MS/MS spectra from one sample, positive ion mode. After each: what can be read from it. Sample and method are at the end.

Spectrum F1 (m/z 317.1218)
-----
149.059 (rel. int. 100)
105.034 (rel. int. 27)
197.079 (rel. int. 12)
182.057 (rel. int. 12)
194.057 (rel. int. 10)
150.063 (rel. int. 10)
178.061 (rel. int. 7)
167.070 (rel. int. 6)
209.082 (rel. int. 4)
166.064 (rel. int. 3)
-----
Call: Ion formula probably C14H21O8+. The call may need more than this one scan. It comes off at 2.5 min.
Fragment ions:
- m/z 105.034 C7H5O+
- m/z 149.059 C9H9O2+
- m/z 167.070 C9H11O3+
- m/z 197.079 C10H13O4+
- m/z 209.082 C11H13O4+

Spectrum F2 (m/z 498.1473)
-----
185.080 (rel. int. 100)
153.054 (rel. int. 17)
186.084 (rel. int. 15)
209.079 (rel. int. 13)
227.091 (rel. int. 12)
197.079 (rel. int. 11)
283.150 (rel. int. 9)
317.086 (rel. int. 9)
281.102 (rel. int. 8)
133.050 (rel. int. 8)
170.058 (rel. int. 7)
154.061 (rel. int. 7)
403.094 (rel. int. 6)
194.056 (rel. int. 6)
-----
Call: Ion formula probably C19H29N3NaO9S+. Another ion of the same compound would help confirm this. It comes off at 2.5 min.
Fragment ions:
- m/z 133.050 C5H9O4+

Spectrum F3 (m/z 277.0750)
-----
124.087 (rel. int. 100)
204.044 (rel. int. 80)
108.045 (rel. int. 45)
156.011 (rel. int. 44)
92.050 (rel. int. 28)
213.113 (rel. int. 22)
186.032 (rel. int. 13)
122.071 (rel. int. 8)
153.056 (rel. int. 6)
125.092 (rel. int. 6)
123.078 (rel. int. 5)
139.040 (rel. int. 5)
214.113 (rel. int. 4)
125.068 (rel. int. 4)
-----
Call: Likely formula C12H12N4O2S ([M+H]+, ion C12H13N4O2S+). It comes off at 2.5 min.
Fragment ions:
- m/z 92.050 C6H6N+
- m/z 108.045 C6H6NO+
- m/z 122.071 C6H8N3+
- m/z 124.087 C6H10N3+
- m/z 156.011 C6H6NO2S+
- m/z 213.113 C12H13N4+ (loss of O2S)

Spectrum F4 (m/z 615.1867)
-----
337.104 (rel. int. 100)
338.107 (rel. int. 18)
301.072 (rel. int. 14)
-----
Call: Ion formula probably C26H40NaO11S2+. Another ion of the same compound would help confirm this. It comes off at 2.6 min.

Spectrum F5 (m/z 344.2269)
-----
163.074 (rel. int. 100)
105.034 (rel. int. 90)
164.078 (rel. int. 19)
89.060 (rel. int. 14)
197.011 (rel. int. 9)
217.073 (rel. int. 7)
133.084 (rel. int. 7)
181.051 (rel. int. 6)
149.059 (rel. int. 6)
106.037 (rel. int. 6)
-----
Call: [M+NH4]+ of C14H30O8, probably heptaethylene glycol, OCCOCCOCCOCCOCCOCCOCCO. Likely class: Organooxygen compounds. This scan alone may not settle the call. It comes off at 2.6 min.
Fragment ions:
- m/z 89.060 C4H9O2+ (piece *CCOCCO)
- m/z 105.034 C7H5O+
- m/z 149.059 C9H9O2+
- m/z 163.074 C10H11O2+
Structure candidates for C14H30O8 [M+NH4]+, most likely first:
- heptaethylene glycol, OCCOCCOCCOCCOCCOCCOCCO, p=79%
- none of these, p=21%

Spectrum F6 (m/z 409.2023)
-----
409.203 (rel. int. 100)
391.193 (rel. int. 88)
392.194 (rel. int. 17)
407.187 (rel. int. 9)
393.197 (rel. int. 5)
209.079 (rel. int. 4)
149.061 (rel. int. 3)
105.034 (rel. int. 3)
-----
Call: Mass differences fit H2O to 391.193. Candidate ion formulas, none certain: C25H29O5+ (91% of fragment height). The first would be C25H28O5 as [M+H]+. Under C25H29O5+: peaks explained: 391.193 C25H27O4+, 209.079 C11H13O4+. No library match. It comes off at 2.7 min.

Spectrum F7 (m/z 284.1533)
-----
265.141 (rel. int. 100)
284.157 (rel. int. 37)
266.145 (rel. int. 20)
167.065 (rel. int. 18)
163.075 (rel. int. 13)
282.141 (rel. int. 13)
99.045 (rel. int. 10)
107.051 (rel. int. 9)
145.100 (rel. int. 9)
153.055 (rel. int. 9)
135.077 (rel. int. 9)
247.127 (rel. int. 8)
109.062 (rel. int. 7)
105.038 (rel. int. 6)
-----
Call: Probably not a sample metabolite as such: calcium adduct ion, CaC13H26NO3+. It comes off at 2.8 min.

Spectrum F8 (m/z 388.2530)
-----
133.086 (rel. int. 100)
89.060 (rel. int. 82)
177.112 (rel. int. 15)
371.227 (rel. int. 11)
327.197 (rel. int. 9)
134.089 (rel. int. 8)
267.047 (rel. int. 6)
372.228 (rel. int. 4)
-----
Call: [M+NH4]+ of C16H34O9, probably Octaethylene glycol, OCCOCCOCCOCCOCCOCCOCCOCCO. Likely class: Organooxygen compounds. It comes off at 2.8 min.
Fragment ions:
- m/z 89.060 C4H9O2+ (piece *CCOCCO)
- m/z 133.086 C6H13O3+ (piece *CCOCCOCCO)
- m/z 177.112 C8H17O4+ (piece *CCOCCOCCOCCO)
- m/z 371.227 C16H35O9+ (loss of NH3)
Structure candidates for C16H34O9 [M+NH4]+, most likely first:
- Octaethylene glycol, OCCOCCOCCOCCOCCOCCOCCOCCO, p=89%
- none of these, p=11%

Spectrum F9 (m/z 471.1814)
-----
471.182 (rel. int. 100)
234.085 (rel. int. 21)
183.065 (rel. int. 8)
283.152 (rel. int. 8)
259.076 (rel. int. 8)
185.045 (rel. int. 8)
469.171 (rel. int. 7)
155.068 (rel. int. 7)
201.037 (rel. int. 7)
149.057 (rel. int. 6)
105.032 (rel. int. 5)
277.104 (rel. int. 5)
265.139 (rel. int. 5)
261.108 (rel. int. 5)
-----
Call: Likely formula C20H32O11 ([M+Na]+, ion C20H32NaO11+). This scan alone may not settle the call. It comes off at 2.8 min.
Fragment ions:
- m/z 149.057 C7H10NaO2+
- m/z 155.068 C6H12NaO3+
- m/z 183.065 C9H11O4+
- m/z 185.045 C8H9O5+
- m/z 201.037 C6H10NaO6+
- m/z 261.108 C13H18NaO4+
- m/z 265.139 C13H22NaO4+
- m/z 277.104 C13H18NaO5+
- m/z 471.182 C20H32NaO11+ (precursor)
Structure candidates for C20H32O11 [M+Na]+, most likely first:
- COc1cc(OC(CO)COC2OC(CO)C(O)C(O)C2O)c(OC)cc1CCCO, p=25%
- COc1cc(CCCO)cc(OC)c1OC(CO)COC1OC(CO)C(O)C(O)C1O (in silico), p=11%
- none of these, p=64%

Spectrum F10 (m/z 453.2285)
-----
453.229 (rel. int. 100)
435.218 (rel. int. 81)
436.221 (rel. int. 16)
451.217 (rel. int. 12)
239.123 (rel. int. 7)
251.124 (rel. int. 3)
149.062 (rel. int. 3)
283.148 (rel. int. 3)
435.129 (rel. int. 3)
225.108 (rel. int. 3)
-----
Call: Likely formula C19H34N4O7 ([M+Na]+, ion C19H34N4NaO7+). Another ion of the same compound would help confirm this. It comes off at 2.9 min.
Fragment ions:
- m/z 149.062 C9H9O2+
- m/z 239.123 C8H19N2O6+
- m/z 435.218 C19H32N4NaO6+ (loss of H2O)
- m/z 453.229 C19H34N4NaO7+ (precursor)

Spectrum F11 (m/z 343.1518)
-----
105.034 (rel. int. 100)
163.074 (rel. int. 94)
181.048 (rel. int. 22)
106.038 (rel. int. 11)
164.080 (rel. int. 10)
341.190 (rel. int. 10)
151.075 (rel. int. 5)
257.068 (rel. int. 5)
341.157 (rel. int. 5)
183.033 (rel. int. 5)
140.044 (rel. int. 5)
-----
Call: Tentatively Di(propylene glycol) dibenzoate, CC(COCC(C)OC(=O)c1ccccc1)OC(=O)c1ccccc1 (C20H22O5, [M+H]+). It comes off at 2.9 min.
Fragment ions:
- m/z 105.034 C7H5O+
- m/z 151.075 C9H11O2+
- m/z 163.074 C10H11O2+
- m/z 181.048 C9H9O4+
Structure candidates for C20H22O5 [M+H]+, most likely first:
- Di(propylene glycol) dibenzoate, CC(COCC(C)OC(=O)c1ccccc1)OC(=O)c1ccccc1, p=59%
- 2-(2-benzoyloxypropoxy)propyl benzoate, CC(COC(=O)c1ccccc1)OCC(C)OC(=O)c1ccccc1, p=11%
- 3-(3-benzoyloxypropoxy)propyl benzoate, O=C(OCCCOCCCOC(=O)c1ccccc1)c1ccccc1, p=10%
- 2-(1-benzoyloxypropan-2-yloxy)propyl benzoate, CC(COC(=O)c1ccccc1)OC(C)COC(=O)c1ccccc1, p=9%
- none of these, p=11%

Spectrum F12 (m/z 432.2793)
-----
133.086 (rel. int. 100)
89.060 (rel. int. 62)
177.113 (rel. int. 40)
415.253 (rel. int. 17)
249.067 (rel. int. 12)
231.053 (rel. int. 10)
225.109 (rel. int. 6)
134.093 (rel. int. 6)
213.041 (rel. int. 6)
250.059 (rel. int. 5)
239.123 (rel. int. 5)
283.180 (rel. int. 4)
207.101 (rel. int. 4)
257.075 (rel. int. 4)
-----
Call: [M+NH4]+ of C18H38O10, probably Nonaethylene glycol, OCCOCCOCCOCCOCCOCCOCCOCCOCCO. Likely class: Organooxygen compounds. It comes off at 3.0 min.
Fragment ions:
- m/z 89.060 C4H9O2+ (piece *CCOCCO)
- m/z 133.086 C6H13O3+ (piece *CCOCCOCCO)
- m/z 177.113 C8H17O4+ (piece *CCOCCOCCOCCO)
- m/z 415.253 C18H39O10+ (loss of NH3)
Structure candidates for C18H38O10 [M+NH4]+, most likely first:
- Nonaethylene glycol, OCCOCCOCCOCCOCCOCCOCCOCCOCCO, p=84%
- none of these, p=16%

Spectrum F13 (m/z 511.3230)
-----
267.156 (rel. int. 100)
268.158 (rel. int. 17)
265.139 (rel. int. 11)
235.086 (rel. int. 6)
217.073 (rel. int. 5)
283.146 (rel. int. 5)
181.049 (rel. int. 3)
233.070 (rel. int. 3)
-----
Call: Ion formula C26H48NaO8+; adduct and structure open. This scan alone may not settle the call. It comes off at 3.1 min.
Fragment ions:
- m/z 217.073 C9H13O6+
- m/z 265.139 C13H22NaO4+
- m/z 267.156 C13H24NaO4+

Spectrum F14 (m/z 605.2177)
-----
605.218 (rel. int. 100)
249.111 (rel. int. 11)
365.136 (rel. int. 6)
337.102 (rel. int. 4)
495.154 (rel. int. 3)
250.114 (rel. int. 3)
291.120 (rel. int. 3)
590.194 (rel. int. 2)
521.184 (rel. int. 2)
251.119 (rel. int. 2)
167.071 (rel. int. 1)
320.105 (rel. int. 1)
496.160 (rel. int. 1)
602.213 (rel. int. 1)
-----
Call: [M+Na]+ of C28H38O13; a weak lead is COc1cc(C2c3c(cc(OC)c(OC)c3O)CC(CO)C2COC2OC(CO)C(O)C(O)C2O)cc(OC)c1O or something close to it. It comes off at 3.1 min.
Fragment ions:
- m/z 167.071 C9H11O3+
- m/z 365.136 C20H22NaO5+
- m/z 495.154 C23H27O12+
Structure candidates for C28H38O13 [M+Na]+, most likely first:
- Lyoniresinol 9'-glucoside, COc1cc(C2c3c(cc(OC)c(O)c3OC)CC(CO)C2COC2OC(CO)C(O)C(O)C2O)cc(OC)c1O, p=30%
- Lyoniresinol 9-glucoside, COc1cc(C2c3c(cc(OC)c(O)c3OC)CC(COC3OC(CO)C(O)C(O)C3O)C2CO)cc(OC)c1O, p=13%
- COc1cc(C2c3c(cc(OC)c(OC)c3O)CC(CO)C2COC2OC(CO)C(O)C(O)C2O)cc(OC)c1O, p=8%
- COc1cc(C2c3cc(OC)c(OC4OC(CO)C(O)C(O)C4O)c(OC)c3CC(CO)C2CO)cc(OC)c1O, p=8%
- none of these, p=41%

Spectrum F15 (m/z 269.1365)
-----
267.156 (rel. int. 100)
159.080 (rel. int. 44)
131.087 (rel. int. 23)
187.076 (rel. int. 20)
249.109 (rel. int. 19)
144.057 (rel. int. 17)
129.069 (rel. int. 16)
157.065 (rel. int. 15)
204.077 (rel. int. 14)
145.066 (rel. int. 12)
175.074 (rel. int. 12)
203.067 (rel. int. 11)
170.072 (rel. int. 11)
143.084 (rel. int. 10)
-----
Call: Ion formula probably C14H21O5+. This scan alone may not settle the call. It comes off at 3.2 min.
Fragment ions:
- m/z 129.069 C10H9+
- m/z 131.087 C10H11+
- m/z 143.084 C11H11+
- m/z 145.066 C10H9O+
- m/z 157.065 C11H9O+
- m/z 159.080 C11H11O+
- m/z 175.074 C11H11O2+ (loss of C3H10O3)
- m/z 187.076 C12H11O2+ (loss of C2H10O3)

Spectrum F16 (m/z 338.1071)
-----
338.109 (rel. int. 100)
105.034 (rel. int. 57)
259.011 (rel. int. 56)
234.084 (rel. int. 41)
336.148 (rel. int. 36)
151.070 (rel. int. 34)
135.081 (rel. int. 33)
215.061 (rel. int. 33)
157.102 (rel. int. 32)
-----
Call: Ion formula probably C18H18NaO5+. What was isolated is the M+1 isotope of that ion. It comes off at 3.2 min.

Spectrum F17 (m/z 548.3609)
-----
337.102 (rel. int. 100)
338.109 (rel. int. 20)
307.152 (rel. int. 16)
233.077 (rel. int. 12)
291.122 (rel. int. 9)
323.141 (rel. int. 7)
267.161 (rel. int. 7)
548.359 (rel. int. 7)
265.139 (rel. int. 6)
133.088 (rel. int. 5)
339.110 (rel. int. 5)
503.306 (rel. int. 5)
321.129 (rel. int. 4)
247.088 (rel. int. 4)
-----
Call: Ion formula probably C24H54NO12+. This scan alone may not settle the call. Much of the strong signal is not assigned to this ion. It comes off at 3.2 min.

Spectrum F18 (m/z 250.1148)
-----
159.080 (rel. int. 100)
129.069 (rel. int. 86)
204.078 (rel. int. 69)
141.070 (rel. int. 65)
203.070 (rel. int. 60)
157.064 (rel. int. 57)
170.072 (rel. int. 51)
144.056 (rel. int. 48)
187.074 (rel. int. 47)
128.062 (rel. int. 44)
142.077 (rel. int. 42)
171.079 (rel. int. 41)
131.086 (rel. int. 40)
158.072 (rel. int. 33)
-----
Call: Ion formula probably C14H17O4+. What was isolated is the M+1 isotope of that ion. It comes off at 3.3 min.

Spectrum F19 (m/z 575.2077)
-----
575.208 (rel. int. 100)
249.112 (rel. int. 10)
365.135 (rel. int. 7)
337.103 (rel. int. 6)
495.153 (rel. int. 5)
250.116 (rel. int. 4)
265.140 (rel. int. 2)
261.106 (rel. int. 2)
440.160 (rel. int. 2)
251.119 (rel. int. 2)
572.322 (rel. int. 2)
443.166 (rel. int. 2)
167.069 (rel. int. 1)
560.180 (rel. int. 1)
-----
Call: [M+Na]+ of C27H36O12; probably Lyoniside, COc1cc(C2c3c(cc(OC)c(O)c3OC)CC(CO)C2COC2OCC(O)C(O)C2O)cc(OC)c1O or a near isomer. It comes off at 3.3 min.
Fragment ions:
- m/z 265.140 C13H22NaO4+
- m/z 337.103 C18H18NaO5+
- m/z 365.135 C20H22NaO5+
- m/z 443.166 C22H28NaO8+
- m/z 575.208 C27H36NaO12+ (precursor)
Structure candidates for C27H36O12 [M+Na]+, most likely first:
- Lyoniside, COc1cc(C2c3c(cc(OC)c(O)c3OC)CC(CO)C2COC2OCC(O)C(O)C2O)cc(OC)c1O, p=42%
- none of these, p=58%

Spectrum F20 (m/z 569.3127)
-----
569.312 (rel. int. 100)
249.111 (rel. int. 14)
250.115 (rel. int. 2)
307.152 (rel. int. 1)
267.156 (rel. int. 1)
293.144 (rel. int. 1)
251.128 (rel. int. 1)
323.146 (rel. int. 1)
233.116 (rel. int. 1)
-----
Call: [M+Na]+ of C24H50O13, probably dodecaethylene glycol, OCCOCCOCCOCCOCCOCCOCCOCCOCCOCCOCCOCCO. Another ion of the same compound would help confirm this. It comes off at 3.3 min.

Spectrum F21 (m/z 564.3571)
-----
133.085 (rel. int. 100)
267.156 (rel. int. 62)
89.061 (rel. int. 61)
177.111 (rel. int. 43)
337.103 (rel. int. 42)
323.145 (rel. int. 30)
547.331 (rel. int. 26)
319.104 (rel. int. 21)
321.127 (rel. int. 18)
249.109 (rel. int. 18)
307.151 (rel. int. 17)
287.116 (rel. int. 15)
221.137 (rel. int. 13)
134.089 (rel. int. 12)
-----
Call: [M+NH4]+ of C24H50O13, probably dodecaethylene glycol, OCCOCCOCCOCCOCCOCCOCCOCCOCCOCCOCCOCCO. It comes off at 3.3 min.

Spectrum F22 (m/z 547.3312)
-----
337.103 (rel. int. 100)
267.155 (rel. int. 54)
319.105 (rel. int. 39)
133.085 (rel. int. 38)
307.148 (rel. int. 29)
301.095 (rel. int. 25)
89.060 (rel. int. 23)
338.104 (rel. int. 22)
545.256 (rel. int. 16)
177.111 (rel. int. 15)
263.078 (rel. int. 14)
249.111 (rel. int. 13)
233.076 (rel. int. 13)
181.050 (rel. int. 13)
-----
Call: Ion formula probably C24H51O13+. This scan alone may not settle the call. Much of the strong signal is not assigned to this ion. It comes off at 3.3 min.

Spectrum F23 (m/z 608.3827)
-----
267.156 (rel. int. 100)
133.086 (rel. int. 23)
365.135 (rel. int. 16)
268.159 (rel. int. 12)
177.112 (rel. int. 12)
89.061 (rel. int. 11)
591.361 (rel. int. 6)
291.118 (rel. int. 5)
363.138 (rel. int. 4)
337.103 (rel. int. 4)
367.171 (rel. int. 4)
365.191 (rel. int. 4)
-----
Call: Ion formula probably C26H58NO14+. Much of the strong signal is not assigned to this ion. It comes off at 3.4 min.

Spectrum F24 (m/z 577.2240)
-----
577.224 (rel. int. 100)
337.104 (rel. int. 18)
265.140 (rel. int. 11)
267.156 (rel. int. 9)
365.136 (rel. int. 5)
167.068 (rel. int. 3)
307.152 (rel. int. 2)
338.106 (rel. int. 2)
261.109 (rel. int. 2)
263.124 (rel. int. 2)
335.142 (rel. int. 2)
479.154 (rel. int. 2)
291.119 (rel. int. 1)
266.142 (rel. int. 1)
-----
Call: [M+Na]+ of C27H38O12; a weak lead is Ssioriside, COc1cc(CC(CO)C(COC2OCC(O)C(O)C2O)Cc2cc(OC)c(O)c(OC)c2)cc(OC)c1O or something close to it. Another ion of the same compound would help confirm this. It comes off at 3.5 min.
Fragment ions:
- m/z 167.068 C7H12NaO3+
- m/z 263.124 C13H20NaO4+
- m/z 265.140 C13H22NaO4+
- m/z 267.156 C13H24NaO4+
- m/z 337.104 C18H18NaO5+
- m/z 365.136 C20H22NaO5+
- m/z 577.224 C27H38NaO12+ (precursor)

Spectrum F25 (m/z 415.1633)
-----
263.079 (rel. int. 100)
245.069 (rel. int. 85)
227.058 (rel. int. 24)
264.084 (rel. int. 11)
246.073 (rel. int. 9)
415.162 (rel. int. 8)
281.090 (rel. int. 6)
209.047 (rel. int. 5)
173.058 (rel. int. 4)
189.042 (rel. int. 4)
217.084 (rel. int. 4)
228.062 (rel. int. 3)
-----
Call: Ion formula probably C19H27O10+. Possibly formed in the source. It comes off at 3.5 min.
Fragment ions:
- m/z 173.058 C11H9O2+
- m/z 209.047 C10H9O5+
- m/z 227.058 C10H11O6+
- m/z 263.079 C10H15O8+
- m/z 281.090 C10H17O9+
- m/z 415.162 C19H27O10+ (precursor)

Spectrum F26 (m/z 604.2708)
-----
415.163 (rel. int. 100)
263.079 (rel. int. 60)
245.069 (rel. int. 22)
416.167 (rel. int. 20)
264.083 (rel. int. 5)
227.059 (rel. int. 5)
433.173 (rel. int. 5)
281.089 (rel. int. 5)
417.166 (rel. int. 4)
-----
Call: Ion formula probably C30H39N5NaO7+. Another ion of the same compound would help confirm this. It comes off at 3.6 min.

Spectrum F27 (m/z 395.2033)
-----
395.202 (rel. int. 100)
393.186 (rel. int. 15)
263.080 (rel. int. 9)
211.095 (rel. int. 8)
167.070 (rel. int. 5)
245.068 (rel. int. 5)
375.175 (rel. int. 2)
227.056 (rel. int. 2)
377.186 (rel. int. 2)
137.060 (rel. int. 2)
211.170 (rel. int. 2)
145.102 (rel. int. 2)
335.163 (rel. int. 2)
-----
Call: Ion formula probably C19H32NaO7+. It comes off at 3.6 min.

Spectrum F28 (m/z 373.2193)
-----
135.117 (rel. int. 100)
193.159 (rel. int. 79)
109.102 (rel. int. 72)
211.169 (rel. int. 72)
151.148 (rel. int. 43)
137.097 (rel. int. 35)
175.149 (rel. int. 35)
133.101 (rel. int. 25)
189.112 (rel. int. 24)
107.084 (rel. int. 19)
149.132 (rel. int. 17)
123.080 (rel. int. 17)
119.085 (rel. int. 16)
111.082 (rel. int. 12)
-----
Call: Likely formula C19H32O7 ([M+H]+, ion C19H33O7+). Likely class: Fatty Acyls. It comes off at 3.6 min.
Fragment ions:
- m/z 107.084 C8H11+
- m/z 109.102 C8H13+
- m/z 111.082 C7H11O+
- m/z 119.085 C9H11+
- m/z 123.080 C8H11O+
- m/z 133.101 C10H13+
- m/z 135.117 C10H15+
- m/z 137.097 C9H13O+
- m/z 149.132 C11H17+
- m/z 151.148 C11H19+
- m/z 175.149 C13H19+
- m/z 189.112 C9H17O4+
- m/z 193.159 C13H21O+
- m/z 211.169 C13H23O2+
Structure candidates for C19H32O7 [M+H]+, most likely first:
- CC1=CC(=O)CC(C)(C)C1CCC(C)OC1OC(CO)C(O)C(O)C1O, p=12%
- none of these, p=88%

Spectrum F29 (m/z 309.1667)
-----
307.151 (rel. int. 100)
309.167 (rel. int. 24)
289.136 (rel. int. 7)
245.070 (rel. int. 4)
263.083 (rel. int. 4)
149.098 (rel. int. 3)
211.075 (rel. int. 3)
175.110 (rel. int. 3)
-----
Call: Likely formula C15H26O5 ([M+Na]+, ion C15H26NaO5+). It comes off at 3.6 min.

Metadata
Source: Homo sapiens
Acquired on: maXis
Preparation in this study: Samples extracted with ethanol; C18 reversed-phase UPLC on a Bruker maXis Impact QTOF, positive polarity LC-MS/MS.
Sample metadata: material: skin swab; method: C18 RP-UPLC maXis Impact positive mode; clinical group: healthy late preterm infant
